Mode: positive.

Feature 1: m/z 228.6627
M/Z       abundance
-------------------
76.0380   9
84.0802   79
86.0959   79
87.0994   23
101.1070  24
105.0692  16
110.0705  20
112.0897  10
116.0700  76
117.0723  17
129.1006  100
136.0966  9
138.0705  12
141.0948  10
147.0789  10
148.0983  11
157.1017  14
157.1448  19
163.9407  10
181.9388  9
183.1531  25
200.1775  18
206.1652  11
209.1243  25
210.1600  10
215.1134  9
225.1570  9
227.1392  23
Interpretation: Not annotated. It comes off at 83 s.

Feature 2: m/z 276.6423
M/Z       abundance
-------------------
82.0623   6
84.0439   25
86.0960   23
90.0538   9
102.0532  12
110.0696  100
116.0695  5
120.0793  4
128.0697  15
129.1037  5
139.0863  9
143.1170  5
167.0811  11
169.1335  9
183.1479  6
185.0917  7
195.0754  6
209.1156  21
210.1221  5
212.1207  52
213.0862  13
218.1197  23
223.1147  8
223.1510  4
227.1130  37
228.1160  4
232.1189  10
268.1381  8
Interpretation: Unknown. It comes off at 84 s.

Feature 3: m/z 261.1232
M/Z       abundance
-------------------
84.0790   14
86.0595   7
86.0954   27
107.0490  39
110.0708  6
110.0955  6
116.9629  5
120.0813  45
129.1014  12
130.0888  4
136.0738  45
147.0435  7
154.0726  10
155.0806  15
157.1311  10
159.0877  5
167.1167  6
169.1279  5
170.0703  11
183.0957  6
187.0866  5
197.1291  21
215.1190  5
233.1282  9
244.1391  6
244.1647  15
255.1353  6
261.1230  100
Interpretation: Likely cyclo(tyrosyl-prolyl), O=C1NC(Cc2ccc(O)cc2)C(=O)N2CCCC12 or a close isomer (C14H16N2O3, [M+H]+). It comes off at 84 s.
Chance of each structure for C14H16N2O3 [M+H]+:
cyclo(tyrosyl-prolyl), O=C1NC(Cc2ccc(O)cc2)C(=O)N2CCCC12 (0.78)
cyclo(Phe-4-Hyp), O=C1C(Cc2ccccc2)N=C(O)C2CC(O)CN12 (0.10)
cyclo(-L-Phe-D-6-Hyp), O=C1C(Cc2ccccc2)N=C(O)C2(O)CCCN12 (0.04)
none of these (0.08)
Peak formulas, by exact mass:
86.0595 C4H8NO+
86.0954 C5H12N+
107.0490 C7H7O+
110.0955 C7H12N+
147.0435 C9H7O2+
154.0726 C7H10N2O2+•
155.0806 C7H11N2O2+
187.0866 C11H11N2O+
233.1282 C13H17N2O2+
261.1230 C14H17N2O3+ (precursor)

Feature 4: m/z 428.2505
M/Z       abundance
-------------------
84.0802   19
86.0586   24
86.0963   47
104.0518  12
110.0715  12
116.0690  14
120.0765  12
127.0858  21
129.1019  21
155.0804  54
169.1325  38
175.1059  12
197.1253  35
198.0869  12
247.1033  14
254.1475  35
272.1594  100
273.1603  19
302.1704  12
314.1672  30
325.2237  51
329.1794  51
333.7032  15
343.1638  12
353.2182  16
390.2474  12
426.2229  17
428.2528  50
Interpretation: Best ion formula, uncertain: C19H34N5O6+. It comes off at 84 s.
Chance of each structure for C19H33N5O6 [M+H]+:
CC(C)C(N)C(=O)N1CCCC1C(=O)NCC(=O)NC(C(=O)NCC(=O)O)C(C)C (0.43)
CC(C)C(NC(=O)CNC(=O)C1CCCN1C(=O)C(NC(=O)CN)C(C)C)C(=O)O (0.08)
none of these (0.49)
Peak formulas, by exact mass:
84.0802 C5H10N+
86.0963 C5H12N+
110.0715 C5H8N3+
127.0858 C6H11N2O+
155.0804 C7H11N2O2+
169.1325 C9H17N2O+
197.1253 C5H17N4O4+
198.0869 C8H12N3O3+
247.1033 C8H15N4O5+
254.1475 C12H20N3O3+
272.1594 C12H22N3O4+
302.1704 C13H24N3O5+
325.2237 C16H29N4O3+
329.1794 C14H25N4O5+
353.2182 C17H29N4O4+
428.2528 C19H34N5O6+ (precursor)

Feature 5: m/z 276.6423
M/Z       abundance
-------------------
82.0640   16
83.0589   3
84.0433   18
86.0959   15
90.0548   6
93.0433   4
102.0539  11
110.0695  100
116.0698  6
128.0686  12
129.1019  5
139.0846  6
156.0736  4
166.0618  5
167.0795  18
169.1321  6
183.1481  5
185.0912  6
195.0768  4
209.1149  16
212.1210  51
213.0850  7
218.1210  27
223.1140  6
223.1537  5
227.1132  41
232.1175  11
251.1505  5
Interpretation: No annotation. It comes off at 84 s.

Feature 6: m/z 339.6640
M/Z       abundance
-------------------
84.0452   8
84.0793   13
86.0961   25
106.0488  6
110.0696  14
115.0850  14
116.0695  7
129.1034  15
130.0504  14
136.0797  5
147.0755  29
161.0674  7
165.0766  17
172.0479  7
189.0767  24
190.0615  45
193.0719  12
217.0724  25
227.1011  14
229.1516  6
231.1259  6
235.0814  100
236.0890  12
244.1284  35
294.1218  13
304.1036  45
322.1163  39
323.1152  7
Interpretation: Fragments with one fitting formula: 116.0695 C5H10NO2+, 106.0488 C3H8NO3+, 86.0961 C5H12N+, 84.0793 C5H10N+, 84.0452 C4H6NO+. Often a marker: 86.0961 (leucine or isoleucine immonium); isomers are possible. It comes off at 85 s.

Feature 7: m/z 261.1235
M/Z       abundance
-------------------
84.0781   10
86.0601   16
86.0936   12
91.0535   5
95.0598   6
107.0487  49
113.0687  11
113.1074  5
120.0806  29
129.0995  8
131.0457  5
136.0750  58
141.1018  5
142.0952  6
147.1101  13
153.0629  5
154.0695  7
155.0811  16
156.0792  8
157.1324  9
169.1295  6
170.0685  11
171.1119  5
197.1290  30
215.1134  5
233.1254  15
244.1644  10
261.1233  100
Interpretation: [M+H]+ of C14H16N2O3; a weak lead is cyclo(tyrosyl-prolyl), O=C1NC(Cc2ccc(O)cc2)C(=O)N2CCCC12 or something close to it. It comes off at 85 s.
Chance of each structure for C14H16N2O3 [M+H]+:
cyclo(tyrosyl-prolyl), O=C1NC(Cc2ccc(O)cc2)C(=O)N2CCCC12 (0.58)
none of these (0.42)
Peak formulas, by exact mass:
86.0601 C4H8NO+
91.0535 C7H7+
95.0598 C5H7N2+
107.0487 C7H7O+
113.1074 C6H13N2+
131.0457 C4H7N2O3+
136.0750 C8H10NO+
141.1018 C7H13N2O+
155.0811 C7H11N2O2+
156.0792 C11H10N+
170.0685 C7H10N2O3+•
261.1233 C14H17N2O3+ (precursor)

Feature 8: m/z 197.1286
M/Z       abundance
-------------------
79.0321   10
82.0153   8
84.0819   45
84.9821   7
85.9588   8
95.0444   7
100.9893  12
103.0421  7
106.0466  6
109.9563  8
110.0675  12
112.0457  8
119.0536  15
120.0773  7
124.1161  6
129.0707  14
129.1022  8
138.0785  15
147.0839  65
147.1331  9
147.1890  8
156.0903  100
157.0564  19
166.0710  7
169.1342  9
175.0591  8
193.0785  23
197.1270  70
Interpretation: Best ion formula, uncertain: C10H17N2O2+. Possibly formed in the source. It comes off at 85 s.

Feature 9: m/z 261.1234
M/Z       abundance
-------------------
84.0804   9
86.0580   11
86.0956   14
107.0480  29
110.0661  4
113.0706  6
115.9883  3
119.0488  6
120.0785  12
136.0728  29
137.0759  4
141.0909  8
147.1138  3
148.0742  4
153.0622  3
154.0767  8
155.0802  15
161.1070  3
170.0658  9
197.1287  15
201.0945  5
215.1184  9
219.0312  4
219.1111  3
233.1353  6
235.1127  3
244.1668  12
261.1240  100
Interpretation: Ion formula C14H17N2O3+; adduct and structure open. This scan alone may not settle the call. It comes off at 85 s.
Peak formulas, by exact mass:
84.0804 C5H10N+
86.0956 C5H12N+
107.0480 C7H7O+
113.0706 C5H9N2O+
119.0488 C8H7O+
141.0909 C8H13O2+
148.0742 C9H10NO+
154.0767 C12H10+•
155.0802 C7H11N2O2+
161.1070 C10H13N2+
215.1184 C13H15N2O+
219.1111 C12H15N2O2+
261.1240 C14H17N2O3+ (precursor)

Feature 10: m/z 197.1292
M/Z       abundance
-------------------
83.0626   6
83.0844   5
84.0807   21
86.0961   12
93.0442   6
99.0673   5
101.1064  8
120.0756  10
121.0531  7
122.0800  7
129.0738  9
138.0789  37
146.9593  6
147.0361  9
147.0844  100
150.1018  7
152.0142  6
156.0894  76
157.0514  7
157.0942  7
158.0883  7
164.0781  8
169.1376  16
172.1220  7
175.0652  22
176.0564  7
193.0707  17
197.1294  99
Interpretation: Ion formula C10H17N2O2+; adduct and structure open. This scan alone may not settle the call. It comes off at 86 s.

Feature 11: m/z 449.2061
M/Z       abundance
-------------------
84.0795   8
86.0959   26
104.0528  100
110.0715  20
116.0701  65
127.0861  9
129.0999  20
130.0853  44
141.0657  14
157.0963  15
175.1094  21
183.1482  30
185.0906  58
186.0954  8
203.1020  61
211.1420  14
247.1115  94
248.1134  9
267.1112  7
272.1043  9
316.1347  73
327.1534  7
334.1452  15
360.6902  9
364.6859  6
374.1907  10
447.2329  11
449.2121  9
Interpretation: Likely CSCCC(NC(=O)C(NC(=O)C(N)C(C)O)C(C)O)C(=O)N1CCCC1C(=O)O or a close isomer (C18H32N4O7S, [M+H]+). Class: Carboxylic acids and derivatives. It comes off at 86 s.
Chance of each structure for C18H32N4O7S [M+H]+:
CSCCC(NC(=O)C(NC(=O)C(N)C(C)O)C(C)O)C(=O)N1CCCC1C(=O)O (0.76)
none of these (0.24)
Peak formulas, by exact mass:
84.0795 C5H10N+
86.0959 C5H12N+
104.0528 C4H10NS+
110.0715 C5H8N3+
116.0701 C5H10NO2+
127.0861 C6H11N2O+
130.0853 C6H12NO2+
141.0657 C6H9N2O2+
157.0963 C7H13N2O2+
175.1094 C10H13N3+•
183.1482 C10H19N2O+
185.0906 C8H13N2O3+
203.1020 C8H15N2O4+
211.1420 C11H19N2O2+
247.1115 C10H19N2O3S+
272.1043 C11H18N3O3S+
327.1534 C15H23N2O6+
374.1907 C16H28N3O7+

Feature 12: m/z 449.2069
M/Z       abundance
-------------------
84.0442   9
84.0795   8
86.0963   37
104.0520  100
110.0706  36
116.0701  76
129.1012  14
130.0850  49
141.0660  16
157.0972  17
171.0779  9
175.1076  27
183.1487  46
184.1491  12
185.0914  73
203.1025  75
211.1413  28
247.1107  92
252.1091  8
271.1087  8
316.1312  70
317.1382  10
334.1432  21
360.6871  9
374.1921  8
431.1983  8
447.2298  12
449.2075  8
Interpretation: Likely CSCCC(NC(=O)C(NC(=O)C(N)C(C)O)C(C)O)C(=O)N1CCCC1C(=O)O or a close isomer (C18H32N4O7S, [M+H]+). Class: Carboxylic acids and derivatives. It comes off at 86 s.
Chance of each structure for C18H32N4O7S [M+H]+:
CSCCC(NC(=O)C(NC(=O)C(N)C(C)O)C(C)O)C(=O)N1CCCC1C(=O)O (0.75)
none of these (0.25)
Peak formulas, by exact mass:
84.0442 C4H6NO+
84.0795 C5H10N+
86.0963 C5H12N+
104.0520 C4H10NS+
110.0706 C5H8N3+
116.0701 C5H10NO2+
130.0850 C6H12NO2+
141.0660 C6H9N2O2+
157.0972 C7H13N2O2+
175.1076 C7H15N2O3+
183.1487 C10H19N2O+
185.0914 C8H13N2O3+
203.1025 C8H15N2O4+
247.1107 C10H19N2O3S+
316.1312 C13H22N3O4S+
317.1382 C10H25N2O7S+
334.1432 C13H24N3O5S+
449.2075 C18H33N4O7S+ (precursor)

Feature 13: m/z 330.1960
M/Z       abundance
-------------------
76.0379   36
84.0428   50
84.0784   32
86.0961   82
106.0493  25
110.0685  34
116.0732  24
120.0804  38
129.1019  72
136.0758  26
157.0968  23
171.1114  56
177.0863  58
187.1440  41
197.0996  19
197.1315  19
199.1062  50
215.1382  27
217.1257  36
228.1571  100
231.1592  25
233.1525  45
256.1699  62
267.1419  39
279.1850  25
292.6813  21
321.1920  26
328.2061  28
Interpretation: Fragments with one fitting formula: 106.0493 C3H8NO3+, 86.0961 C5H12N+, 76.0379 C2H6NO2+. Often a marker: 86.0961 (leucine or isoleucine immonium); isomers are possible. It comes off at 87 s.

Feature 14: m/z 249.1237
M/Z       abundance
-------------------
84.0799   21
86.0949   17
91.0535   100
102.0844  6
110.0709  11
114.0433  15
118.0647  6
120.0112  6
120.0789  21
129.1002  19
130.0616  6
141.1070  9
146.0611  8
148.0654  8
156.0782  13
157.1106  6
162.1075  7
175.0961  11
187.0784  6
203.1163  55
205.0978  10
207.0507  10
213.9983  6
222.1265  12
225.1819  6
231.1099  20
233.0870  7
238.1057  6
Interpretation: Best ion formula, uncertain: C13H17N2O3+. It comes off at 87 s.
Peak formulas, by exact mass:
84.0799 C5H10N+
91.0535 C7H7+
118.0647 C8H8N+
203.1163 C12H15N2O+
205.0978 C11H13N2O2+

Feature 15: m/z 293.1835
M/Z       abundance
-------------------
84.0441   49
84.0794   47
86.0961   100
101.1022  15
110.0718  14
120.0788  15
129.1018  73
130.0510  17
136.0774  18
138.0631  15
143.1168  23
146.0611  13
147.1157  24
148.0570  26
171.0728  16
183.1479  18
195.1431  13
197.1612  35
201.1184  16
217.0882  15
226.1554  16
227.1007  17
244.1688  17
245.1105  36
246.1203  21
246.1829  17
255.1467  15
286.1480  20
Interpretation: Fragments with one fitting formula: 86.0961 C5H12N+, 84.0794 C5H10N+, 84.0441 C4H6NO+. Often a marker: 86.0961 (leucine or isoleucine immonium), 84.0794 (lysine or pipecolate immonium), 84.0441 (glutamate or glutamine fragment); isomers are possible. It comes off at 87 s.

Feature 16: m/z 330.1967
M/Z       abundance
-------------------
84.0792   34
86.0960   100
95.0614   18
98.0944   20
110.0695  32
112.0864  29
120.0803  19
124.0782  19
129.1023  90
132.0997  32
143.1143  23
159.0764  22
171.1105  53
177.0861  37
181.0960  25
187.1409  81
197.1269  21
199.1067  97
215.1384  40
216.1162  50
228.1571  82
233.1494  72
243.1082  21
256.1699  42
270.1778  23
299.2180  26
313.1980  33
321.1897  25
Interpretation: Fragments with one fitting formula: 86.0960 C5H12N+. Often a marker: 86.0960 (leucine or isoleucine immonium); isomers are possible. It comes off at 89 s.

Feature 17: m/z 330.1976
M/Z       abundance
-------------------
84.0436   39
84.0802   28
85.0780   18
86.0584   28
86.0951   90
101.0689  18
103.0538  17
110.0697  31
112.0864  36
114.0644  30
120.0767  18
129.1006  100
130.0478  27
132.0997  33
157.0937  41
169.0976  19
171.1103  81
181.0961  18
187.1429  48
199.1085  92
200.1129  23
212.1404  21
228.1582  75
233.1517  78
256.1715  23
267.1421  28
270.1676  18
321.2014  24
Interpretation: Fragments with one fitting formula: 103.0538 C8H7+, 86.0951 C5H12N+, 84.0802 C5H10N+. Often a marker: 86.0951 (leucine or isoleucine immonium), 84.0802 (lysine or pipecolate immonium); isomers are possible. It comes off at 90 s.

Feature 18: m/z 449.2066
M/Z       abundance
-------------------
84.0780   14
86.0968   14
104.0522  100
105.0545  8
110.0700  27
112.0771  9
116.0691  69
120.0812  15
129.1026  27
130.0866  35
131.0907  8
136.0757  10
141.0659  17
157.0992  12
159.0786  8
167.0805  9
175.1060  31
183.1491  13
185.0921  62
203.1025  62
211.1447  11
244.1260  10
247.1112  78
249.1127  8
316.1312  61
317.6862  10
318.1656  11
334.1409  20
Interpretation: [M+H]+ of C18H32N4O7S; a weak lead is CSCCC(NC(=O)C(NC(=O)C(N)C(C)O)C(C)O)C(=O)N1CCCC1C(=O)O or something close to it. It comes off at 92 s.
Chance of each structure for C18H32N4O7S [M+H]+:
CSCCC(NC(=O)C(NC(=O)C(N)C(C)O)C(C)O)C(=O)N1CCCC1C(=O)O (0.54)
none of these (0.46)
Peak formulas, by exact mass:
86.0968 C5H12N+
104.0522 C4H10NS+
110.0700 C5H8N3+
130.0866 C6H12NO2+
136.0757 C8H10NO+
141.0659 C6H9N2O2+
167.0805 C8H11N2O2+
175.1060 C7H15N2O3+
183.1491 C10H19N2O+
185.0921 C8H13N2O3+
203.1025 C8H15N2O4+
211.1447 C11H19N2O2+
244.1260 C16H20S+•
247.1112 C10H19N2O3S+
249.1127 C14H17O4+
316.1312 C13H22N3O4S+
318.1656 C13H24N3O6+

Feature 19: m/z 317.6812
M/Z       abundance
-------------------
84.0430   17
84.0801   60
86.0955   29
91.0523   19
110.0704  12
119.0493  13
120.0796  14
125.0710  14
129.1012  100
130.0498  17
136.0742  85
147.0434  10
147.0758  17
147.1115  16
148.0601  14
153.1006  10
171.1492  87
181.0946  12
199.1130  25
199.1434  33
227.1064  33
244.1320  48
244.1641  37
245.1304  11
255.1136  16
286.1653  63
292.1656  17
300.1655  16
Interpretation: Fragments with one fitting formula: 86.0955 C5H12N+, 84.0801 C5H10N+. Often a marker: 86.0955 (leucine or isoleucine immonium), 84.0801 (lysine or pipecolate immonium); isomers are possible. It comes off at 93 s.

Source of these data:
Source given for the study: Homo sapiens
MS platform: maXis
Strain: Klebsiella sp. 1 1 55
Extract: SPE, 100% methanol elution
Method: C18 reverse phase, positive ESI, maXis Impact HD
Medium: reinforced clostridial medium
Material: culture supernatant
Setting: aerobic
Dataset: HMP cultures full set
Tags: bacteria, cultures, gut
MassIVE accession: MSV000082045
